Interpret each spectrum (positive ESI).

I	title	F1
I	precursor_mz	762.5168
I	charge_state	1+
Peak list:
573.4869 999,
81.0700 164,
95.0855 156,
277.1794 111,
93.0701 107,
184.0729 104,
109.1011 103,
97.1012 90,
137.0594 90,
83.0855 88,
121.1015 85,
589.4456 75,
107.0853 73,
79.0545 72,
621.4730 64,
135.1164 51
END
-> By mass alone: 135.1164 C10H15+, 121.1015 C9H13+, 109.1011 C8H13+, 107.0853 C8H11+, 97.1012 C7H13+, 95.0855 C7H11+, 93.0701 C7H9+, 83.0855 C6H11+, 81.0700 C6H9+, 79.0545 C6H7+. Retention time: 5.4 min.

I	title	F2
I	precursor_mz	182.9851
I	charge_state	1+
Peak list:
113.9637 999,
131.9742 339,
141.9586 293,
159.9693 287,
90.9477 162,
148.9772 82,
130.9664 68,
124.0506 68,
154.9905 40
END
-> Likely inorganic or metal-containing ion. Retention time: 5.5 min.

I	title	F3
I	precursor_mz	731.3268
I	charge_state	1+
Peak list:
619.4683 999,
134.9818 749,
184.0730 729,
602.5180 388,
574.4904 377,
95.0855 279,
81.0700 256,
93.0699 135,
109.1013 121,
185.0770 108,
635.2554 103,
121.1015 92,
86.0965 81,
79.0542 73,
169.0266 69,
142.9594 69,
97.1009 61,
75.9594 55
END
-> By mass alone: 121.1015 C9H13+, 109.1013 C8H13+, 97.1009 C7H13+, 95.0855 C7H11+, 93.0699 C7H9+, 86.0965 C5H12N+, 81.0700 C6H9+, 79.0542 C6H7+. Retention time: 5.5 min.

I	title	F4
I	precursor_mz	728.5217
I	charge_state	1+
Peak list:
599.5023 999 [C39H67O4+],
184.0734 750 [C5H15NO4P+],
81.0701 314 [C6H9+],
95.0855 262 [C7H11+],
109.1012 130 [C8H13+],
93.0698 107 [C7H9+],
79.0545 92 [C6H7+],
121.1011 89 [C9H13+],
107.0854 87 [C8H11+],
169.0260 81 [C4H10O5P+],
135.1167 74 [C10H15+],
133.1012 67 [C10H13+],
86.0966 66 [C5H12N+],
263.2369 63 [C18H31O+],
123.1166 61 [C9H15+],
119.0857 50 [C9H11+],
105.0699 48 [C8H9+],
83.0857 46 [C6H11+],
91.0543 45 [C7H7+],
97.1013 43 [C7H13+],
149.1326 43 [C11H17+],
124.9998 42 [C2H6O4P+]
END
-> Tentative composition C40H75NO8P+. Retention time: 5.5 min.

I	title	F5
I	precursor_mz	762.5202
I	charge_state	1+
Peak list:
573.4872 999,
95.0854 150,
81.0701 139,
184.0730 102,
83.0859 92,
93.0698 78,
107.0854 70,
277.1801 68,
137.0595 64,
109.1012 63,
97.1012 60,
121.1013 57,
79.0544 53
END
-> By mass alone: 121.1013 C9H13+, 109.1012 C8H13+, 107.0854 C8H11+, 97.1012 C7H13+, 95.0854 C7H11+, 93.0698 C7H9+, 83.0859 C6H11+, 81.0701 C6H9+, 79.0544 C6H7+. Retention time: 5.5 min.

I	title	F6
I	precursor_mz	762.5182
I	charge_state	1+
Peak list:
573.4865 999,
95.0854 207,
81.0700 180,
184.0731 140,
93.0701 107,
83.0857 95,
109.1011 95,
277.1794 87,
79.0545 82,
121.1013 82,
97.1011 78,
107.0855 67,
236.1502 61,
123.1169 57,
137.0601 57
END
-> By mass alone: 137.0601 C8H9O2+, 123.1169 C9H15+, 121.1013 C9H13+, 109.1011 C8H13+, 107.0855 C8H11+, 97.1011 C7H13+, 95.0854 C7H11+, 93.0701 C7H9+, 83.0857 C6H11+, 81.0700 C6H9+, 79.0545 C6H7+. Retention time: 5.5 min.

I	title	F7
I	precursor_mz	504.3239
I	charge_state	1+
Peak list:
375.1721 999 [C21H28O4P+],
431.2346 472 [C25H36O4P+],
319.1092 363 [C17H20O4P+],
487.2972 282 [C29H44O4P+],
263.0465 179 [C13H12O4P+]
END
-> Tentatively CC(C)(C)c1cc2c(c(C(C)(C)C)c1)OP(=O)(O)Oc1c(cc(C(C)(C)C)cc1C(C)(C)C)C2 (C29H43O4P, [M+NH4]+). Retention time: 5.5 min.
Structure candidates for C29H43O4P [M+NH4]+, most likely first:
- CC(C)(C)c1cc2c(c(C(C)(C)C)c1)OP(=O)(O)Oc1c(cc(C(C)(C)C)cc1C(C)(C)C)C2, p=0.63
- none of these, p=0.37

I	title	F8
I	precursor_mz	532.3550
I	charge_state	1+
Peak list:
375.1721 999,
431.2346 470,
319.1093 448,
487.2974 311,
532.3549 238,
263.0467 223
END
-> Candidate ion formulas, none certain: C31H51NO4P+ (score 0.37, explains 100%). Losses from the precursor: C2H7N to 487.2974. Retention time: 5.5 min.

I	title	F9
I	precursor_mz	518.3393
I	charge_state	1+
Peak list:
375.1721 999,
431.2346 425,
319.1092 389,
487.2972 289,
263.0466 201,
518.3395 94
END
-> Candidate ion formulas, none certain: C30H49NO4P+ (score 0.39, explains 100%). Losses from the precursor: CH5N to 487.2972. Retention time: 5.6 min.

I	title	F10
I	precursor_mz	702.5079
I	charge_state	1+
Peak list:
573.4880 999 [C37H65O4+],
184.0734 415 [C5H15NO4P+],
95.0856 231 [C7H11+],
81.0701 183 [C6H9+],
93.0699 133 [C7H9+],
109.1012 114 [C8H13+],
121.1011 102 [C9H13+],
79.0544 86 [C6H7+],
107.0856 82 [C8H11+],
169.0263 81 [C4H10O5P+],
83.0857 62 [C6H11+],
85.1013 61 [C6H13+],
135.1168 59 [C10H15+],
86.0965 57 [C5H12N+],
91.0543 47 [C7H7+],
123.1169 45 [C9H15+],
313.2733 44 [C19H37O3+],
97.1012 42 [C7H13+],
133.1009 41 [C10H13+],
261.2214 40 [C18H29O+]
END
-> Composition C38H73NO8P+; not identified further. Class: Glycerophospholipids. Retention time: 5.6 min.
Structure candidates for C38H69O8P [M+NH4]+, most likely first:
- CCC=CCC=CCC=CCCCCCCCC(=O)OC(COC(=O)CCCCCCCCCCCCCCC)COP(=O)(O)OC, p=0.30
- none of these, p=0.70

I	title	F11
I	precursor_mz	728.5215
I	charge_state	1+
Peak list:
599.5027 999 [C39H67O4+],
184.0733 549 [C5H15NO4P+],
81.0700 336 [C6H9+],
95.0855 263 [C7H11+],
109.1012 138 [C8H13+],
93.0699 126 [C7H9+],
107.0854 97 [C8H11+],
169.0260 92 [C4H10O5P+],
79.0544 82 [C6H7+],
121.1011 72 [C9H13+],
123.1166 71 [C9H15+],
86.0966 70 [C5H12N+],
91.0543 63 [C7H7+],
119.0856 61 [C9H11+],
135.1170 60 [C10H15+],
133.1012 56 [C10H13+],
105.0700 51 [C8H9+],
83.0858 50 [C6H11+],
263.2371 47 [C18H31O+],
161.1326 46 [C12H17+]
END
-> Tentative composition C40H75NO8P+. Retention time: 5.6 min.

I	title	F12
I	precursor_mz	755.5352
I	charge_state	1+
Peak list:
184.0734 999 [C5H15NO4P+],
331.2627 261 [C22H35O2+],
387.2903 142 [C25H39O3+],
643.5370 112,
86.0963 111 [C5H12N+],
185.0767 98,
598.4933 77,
169.0259 74 [C4H10O5P+],
313.2730 59 [C19H37O3+],
175.1486 57 [C13H19+],
125.0000 55 [C2H6O4P+]
END
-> Tentative composition C41H76N2O8P+. This ion alone may not settle the call. Retention time: 5.6 min.

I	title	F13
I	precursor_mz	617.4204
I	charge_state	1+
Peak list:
221.1537 999 [C14H21O2+],
165.0911 582 [C10H13O2+],
83.0857 339 [C6H11+],
107.0855 282 [C8H11+],
145.1012 272 [C11H13+],
119.0856 252 [C9H11+],
203.1432 239 [C14H19O+],
157.1013 216 [C12H13+],
181.1222 181 [C11H17O2+],
147.0804 177 [C10H11O+],
121.1012 171 [C9H13+],
93.0699 168 [C7H9+],
105.0699 156 [C8H9+],
95.0856 152 [C7H11+],
159.1170 148 [C12H15+],
197.1326 145 [C15H17+],
171.1168 145 [C13H15+],
133.1012 137 [C10H13+],
151.0752 133 [C9H11O2+],
223.1491 118 [C17H19+],
131.0855 117 [C10H11+],
97.0649 117 [C6H9O+]
END
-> Likely formula C40H56O5 ([M+H]+, ion C40H57O5+). Class: Prenol lipids. Retention time: 5.6 min.

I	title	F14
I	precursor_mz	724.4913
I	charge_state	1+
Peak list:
595.4724 999,
93.0700 280 [C7H9+],
81.0701 222 [C6H9+],
79.0545 191 [C6H7+],
121.1012 186 [C9H13+],
95.0856 185 [C7H11+],
107.0856 169 [C8H11+],
91.0543 111 [C7H7+],
135.1169 110 [C10H15+],
119.0857 94 [C9H11+],
109.1012 92 [C8H13+],
105.0699 86 [C8H9+],
261.2212 82 [C18H29O+],
133.1012 78 [C10H13+],
169.0261 69,
149.1325 63 [C11H17+],
145.1014 58 [C11H13+],
131.0855 55 [C10H11+],
335.2579 52 [C21H35O3+],
147.1170 52 [C11H15+],
112.9998 49,
317.2462 46 [C19H34NaO2+]
END
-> Tentative composition C38H72NNaO8P+. This ion alone may not settle the call. Retention time: 5.6 min.

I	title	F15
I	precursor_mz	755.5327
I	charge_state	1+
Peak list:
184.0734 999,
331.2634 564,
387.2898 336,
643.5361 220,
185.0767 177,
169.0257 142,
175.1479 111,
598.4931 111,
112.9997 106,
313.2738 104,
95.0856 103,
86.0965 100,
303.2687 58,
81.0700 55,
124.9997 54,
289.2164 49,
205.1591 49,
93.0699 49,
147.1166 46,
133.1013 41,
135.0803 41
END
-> Candidate ion formulas, none certain: C41H76N2O8P+ (score 0.25, explains 100%). By mass alone: 95.0856 C7H11+, 86.0965 C5H12N+, 81.0700 C6H9+. Retention time: 5.6 min.

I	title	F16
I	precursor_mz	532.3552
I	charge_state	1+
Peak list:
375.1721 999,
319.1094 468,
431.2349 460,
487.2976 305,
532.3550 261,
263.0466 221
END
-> Candidate ion formulas, none certain: C31H51NO4P+ (score 0.41, explains 100%). Losses from the precursor: C2H7N to 487.2976. Retention time: 5.6 min.

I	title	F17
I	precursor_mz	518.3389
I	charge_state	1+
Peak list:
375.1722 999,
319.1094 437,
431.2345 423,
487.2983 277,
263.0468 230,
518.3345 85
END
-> Candidate ion formulas, none certain: C30H49NO4P+ (score 0.21, explains 97%). Retention time: 5.6 min.

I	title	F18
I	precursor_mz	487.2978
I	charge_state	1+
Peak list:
375.1725 999 [C21H28O4P+],
319.1090 530 [C17H20O4P+],
263.0468 449 [C13H12O4P+],
431.2350 201 [C25H36O4P+]
END
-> Tentatively CC(C)(C)c1cc2c(c(C(C)(C)C)c1)OP(=O)(O)Oc1c(cc(C(C)(C)C)cc1C(C)(C)C)C2 (C29H43O4P, [M+H]+). Class: Organic phosphoric acids and derivatives. Retention time: 5.7 min.
Structure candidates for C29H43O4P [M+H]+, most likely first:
- CC(C)(C)c1cc2c(c(C(C)(C)C)c1)OP(=O)(O)Oc1c(cc(C(C)(C)C)cc1C(C)(C)C)C2, p=0.54
- CC(C)(C)c1ccc2c(C(C)(C)C)c1Cc1c(C(C)(C)C)ccc(c1C(C)(C)C)OP(=O)(O)O2, p=0.04
- COP1(=O)Oc2c(cc(C(C)(C)C)cc2C(C)(C)C)-c2cc(C(C)(C)C)cc(C(C)(C)C)c2O1, p=0.04
- CC(C)(C)c1cc2c(c(C(C)(C)C)c1)Cc1c(cc(C(C)(C)C)cc1C(C)(C)C)OP(=O)(O)O2, p=0.04
- none of these, p=0.34

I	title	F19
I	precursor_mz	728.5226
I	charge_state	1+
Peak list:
599.5029 999 [C39H67O4+],
81.0701 282 [C6H9+],
95.0856 243 [C7H11+],
184.0729 155 [C5H15NO4P+],
93.0699 153 [C7H9+],
107.0855 100 [C8H11+],
109.1012 89 [C8H13+],
121.1011 77 [C9H13+],
123.1171 75 [C9H15+],
169.0261 72 [C4H10O5P+],
79.0544 72 [C6H7+],
119.0856 70 [C9H11+]
END
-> Tentative composition C40H75NO8P+. Class: Glycerophospholipids. Retention time: 5.7 min.

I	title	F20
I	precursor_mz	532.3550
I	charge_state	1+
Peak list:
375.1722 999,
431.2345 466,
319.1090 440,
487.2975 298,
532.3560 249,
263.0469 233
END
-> Candidate ion formulas, none certain: C31H51NO4P+ (score 0.42, explains 93%). Losses from the precursor: C2H7N to 487.2975. Retention time: 5.7 min.

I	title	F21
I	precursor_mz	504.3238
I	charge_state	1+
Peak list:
375.1722 999 [C21H28O4P+],
319.1092 470 [C17H20O4P+],
431.2348 337 [C25H36O4P+],
263.0467 236 [C13H12O4P+],
487.2969 207 [C29H44O4P+]
END
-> Tentatively CC(C)(C)c1cc2c(c(C(C)(C)C)c1)OP(=O)(O)Oc1c(cc(C(C)(C)C)cc1C(C)(C)C)C2 (C29H43O4P, [M+NH4]+). Retention time: 5.7 min.
Structure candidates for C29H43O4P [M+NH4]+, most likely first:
- CC(C)(C)c1cc2c(c(C(C)(C)C)c1)OP(=O)(O)Oc1c(cc(C(C)(C)C)cc1C(C)(C)C)C2, p=0.63
- none of these, p=0.37

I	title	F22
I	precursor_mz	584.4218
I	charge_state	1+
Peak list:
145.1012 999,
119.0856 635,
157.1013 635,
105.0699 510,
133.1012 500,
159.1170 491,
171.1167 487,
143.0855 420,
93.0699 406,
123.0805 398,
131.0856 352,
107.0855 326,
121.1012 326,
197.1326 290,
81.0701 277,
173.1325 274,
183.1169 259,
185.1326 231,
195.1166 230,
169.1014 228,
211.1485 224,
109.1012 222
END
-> Candidate ion formulas, none certain: C38H54N3O2+ (score 0.29, explains 100%). By mass alone: 173.1325 C13H17+, 171.1167 C13H15+, 169.1014 C13H13+, 159.1170 C12H15+, 157.1013 C12H13+, 145.1012 C11H13+, 143.0855 C11H11+, 133.1012 C10H13+, 131.0856 C10H11+, 123.0805 C8H11O+, 121.1012 C9H13+, 119.0856 C9H11+, 109.1012 C8H13+, 107.0855 C8H11+, 105.0699 C8H9+, 93.0699 C7H9+, 81.0701 C6H9+. Retention time: 5.8 min.

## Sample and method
Source: Cucumis melo
Instrument: Q Exactive
Sample metadata: treatment: Pseudomonas 3610; material: leaf 2
Dataset: bacterized plants
